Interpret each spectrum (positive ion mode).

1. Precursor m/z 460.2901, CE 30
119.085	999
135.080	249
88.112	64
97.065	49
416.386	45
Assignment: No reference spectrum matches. Candidate ion formulas, none certain: C23H42NO8+ (90% of fragment height). If C23H42NO8+: fragment formulas: 135.080 C9H11O+, 119.085 C9H11+, 97.065 C6H9O+. The spectrum may be mixed. Eluted at 1.8 min.

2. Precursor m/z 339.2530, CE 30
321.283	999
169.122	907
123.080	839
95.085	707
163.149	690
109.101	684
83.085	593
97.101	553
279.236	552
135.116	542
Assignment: Best ion formula, uncertain: C20H35O4+. The spectrum may be mixed. Eluted at 1.8 min.
Candidates for C20H34O4 [M+H]+, with the chance of each: Nuapapuin b, C=C1CCCC(C)(C)C1CCC1(C)CCC(C(C)C(=O)OC)OO1: 0.10; something else: 0.90
Annotated peaks: 83.085 C6H11+; 95.085 C7H11+; 97.101 C7H13+; 109.101 C8H13+; 123.080 C8H11O+; 135.116 C10H15+; 163.149 C12H19+; 169.122 C10H17O2+

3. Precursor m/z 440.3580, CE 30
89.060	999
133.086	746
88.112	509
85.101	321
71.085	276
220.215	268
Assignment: Best ion formula, uncertain: C22H50NO7+. The spectrum may be mixed. Eluted at 1.8 min.
Annotated peaks: 71.085 C5H11+; 85.101 C6H13+; 89.060 C4H9O2+; 133.086 C6H13O3+

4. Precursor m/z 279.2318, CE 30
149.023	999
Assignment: The ion is C18H31O2+. A better scan would help confirm this. Some main peaks are unassigned, so the spectrum may be mixed. The spectrum may be mixed. Eluted at 1.8 min.

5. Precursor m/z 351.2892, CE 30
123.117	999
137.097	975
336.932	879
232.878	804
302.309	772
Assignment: Best ion formula, uncertain: C22H39O3+. Some main peaks are unassigned, so the spectrum may be mixed. The spectrum may be mixed. Eluted at 1.8 min.

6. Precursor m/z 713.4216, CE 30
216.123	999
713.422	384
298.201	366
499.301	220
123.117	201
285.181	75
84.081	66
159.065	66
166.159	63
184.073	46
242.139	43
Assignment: Best ion formula, uncertain: C36H61N2O12+. Eluted at 1.8 min.
Annotated peaks: 84.081 C5H10N+; 123.117 C9H15+; 159.065 C7H11O4+; 166.159 C11H20N+; 216.123 C10H18NO4+; 242.139 C12H20NO4+; 285.181 C14H25N2O4+; 298.201 C16H28NO4+; 499.301 C25H43N2O8+; 713.422 C36H61N2O12+ precursor

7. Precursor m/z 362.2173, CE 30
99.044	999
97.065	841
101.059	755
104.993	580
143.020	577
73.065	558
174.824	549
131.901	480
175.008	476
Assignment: The ion is C17H32NO7+. A better scan would help confirm this. Eluted at 1.8 min.
Annotated peaks: 73.065 C4H9O+; 97.065 C6H9O+; 99.044 C5H7O2+; 101.059 C5H9O2+

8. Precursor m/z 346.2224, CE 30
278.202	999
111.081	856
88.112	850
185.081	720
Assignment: Best ion formula, uncertain: C17H32NO6+. A better scan would help confirm this. Eluted at 1.8 min.
Annotated peaks: 88.112 C5H14N+; 111.081 C7H11O+; 185.081 C9H13O4+

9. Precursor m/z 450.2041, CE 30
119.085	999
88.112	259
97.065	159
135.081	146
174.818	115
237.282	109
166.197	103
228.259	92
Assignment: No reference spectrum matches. Candidate ion formulas, none certain: C23H33NO6P+ (64% of fragment height). Fragments with one fitting formula: 135.081 C9H11O+, 119.085 C9H11+, 97.065 C6H9O+, 88.112 C5H14N+. The spectrum may be mixed. Eluted at 1.8 min.

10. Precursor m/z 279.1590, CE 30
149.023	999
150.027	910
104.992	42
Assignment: Tentatively Dibutyl phthalate, CCCCOC(=O)c1ccccc1C(=O)OCCCC or a related isomer (C16H22O4, [M+H]+). Class: Benzene and substituted derivatives. Eluted at 1.8 min.
Candidates for C16H22O4 [M+H]+, with the chance of each: Dibutyl phthalate, CCCCOC(=O)c1ccccc1C(=O)OCCCC: 0.32; Diisobutyl phthalate, CC(C)COC(=O)c1ccccc1C(=O)OCC(C)C: 0.07; something else: 0.61
Annotated peaks: 149.023 C8H5O3+

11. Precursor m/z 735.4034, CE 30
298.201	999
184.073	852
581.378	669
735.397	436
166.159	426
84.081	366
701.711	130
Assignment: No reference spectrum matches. Candidate ion formulas, none certain: C36H60N2NaO12+ (92% of fragment height). Fragments with one fitting formula: 166.159 C11H20N+, 84.081 C5H10N+. Commonly read as 84.081 (lysine or pipecolate immonium), though other structures fit. Eluted at 1.9 min.

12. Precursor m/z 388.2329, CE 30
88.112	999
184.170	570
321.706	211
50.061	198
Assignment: Best ion formula, uncertain: C19H34NO7+. Another ion of the same compound would help confirm this. The spectrum may be mixed. Eluted at 1.9 min.
Annotated peaks: 88.112 C5H14N+; 184.170 C11H22NO+

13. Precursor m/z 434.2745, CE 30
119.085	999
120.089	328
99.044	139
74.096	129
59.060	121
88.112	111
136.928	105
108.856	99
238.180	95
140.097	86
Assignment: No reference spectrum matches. No confident formula. Fragments with one fitting formula: 119.085 C9H11+, 99.044 C5H7O2+, 88.112 C5H14N+, 74.096 C4H12N+, 59.060 C2H7N2+. The spectrum may be mixed. Eluted at 1.9 min.

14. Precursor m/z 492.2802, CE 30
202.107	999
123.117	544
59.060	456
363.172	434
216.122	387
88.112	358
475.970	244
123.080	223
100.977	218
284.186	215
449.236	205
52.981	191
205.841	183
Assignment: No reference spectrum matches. No confident formula. Fragments with one fitting formula: 123.117 C9H15+, 123.080 C8H11O+, 88.112 C5H14N+, 59.060 C2H7N2+. The spectrum may be mixed. Eluted at 1.9 min.

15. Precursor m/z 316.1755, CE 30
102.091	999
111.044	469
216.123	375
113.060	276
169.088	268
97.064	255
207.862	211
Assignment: Best ion formula, uncertain: C15H26NO6+. The spectrum may be mixed. Eluted at 1.9 min.
Annotated peaks: 97.064 C6H9O+; 102.091 C5H12NO+; 111.044 C6H7O2+; 113.060 C6H9O2+; 169.088 C12H11N+•; 216.123 C10H18NO4+

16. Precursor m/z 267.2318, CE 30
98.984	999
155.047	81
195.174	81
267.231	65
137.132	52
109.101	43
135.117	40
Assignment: The ion is C17H31O2+. A better scan would help confirm this. Some main peaks are unassigned, so the spectrum may be mixed. The spectrum may be mixed. Eluted at 1.9 min.

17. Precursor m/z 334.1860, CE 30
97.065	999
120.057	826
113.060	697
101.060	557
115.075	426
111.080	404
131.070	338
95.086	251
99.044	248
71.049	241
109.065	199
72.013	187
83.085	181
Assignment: C15H28NO7+; most likely C15H24O7 as [M+NH4]+. No structure assigned. A better scan would help confirm this. Eluted at 1.9 min.
Annotated peaks: 71.049 C4H7O+; 83.085 C6H11+; 95.086 C7H11+; 97.065 C6H9O+; 99.044 C5H7O2+; 101.060 C5H9O2+; 109.065 C7H9O+; 111.080 C7H11O+; 113.060 C6H9O2+; 115.075 C6H11O2+; 120.057 C8H8O+•; 131.070 C6H11O3+

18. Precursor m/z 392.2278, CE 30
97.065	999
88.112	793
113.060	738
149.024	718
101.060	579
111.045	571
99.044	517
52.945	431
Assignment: Best ion formula, uncertain: C18H34NO8+. Eluted at 1.9 min.
Annotated peaks: 88.112 C5H14N+; 97.065 C6H9O+; 99.044 C5H7O2+; 101.060 C5H9O2+; 111.045 C6H7O2+; 113.060 C6H9O2+; 149.024 C8H5O3+

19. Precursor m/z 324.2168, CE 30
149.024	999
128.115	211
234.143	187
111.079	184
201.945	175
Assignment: Best ion formula, uncertain: C18H30NO4+. Class: Benzene and substituted derivatives. Eluted at 1.9 min.
Annotated peaks: 149.024 C8H5O3+

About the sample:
Species: Caenorhabditis elegans
MS platform: Thermo Orbitrap ID-X Tribrid
Genotype: osm-8(dr170) mutant
Time: day 1 adult
Material: whole worms (day 1 adults)
Medium: NGM plates with OP50, 51 mM NaCl
Method: positive mode lipidomics, C18
This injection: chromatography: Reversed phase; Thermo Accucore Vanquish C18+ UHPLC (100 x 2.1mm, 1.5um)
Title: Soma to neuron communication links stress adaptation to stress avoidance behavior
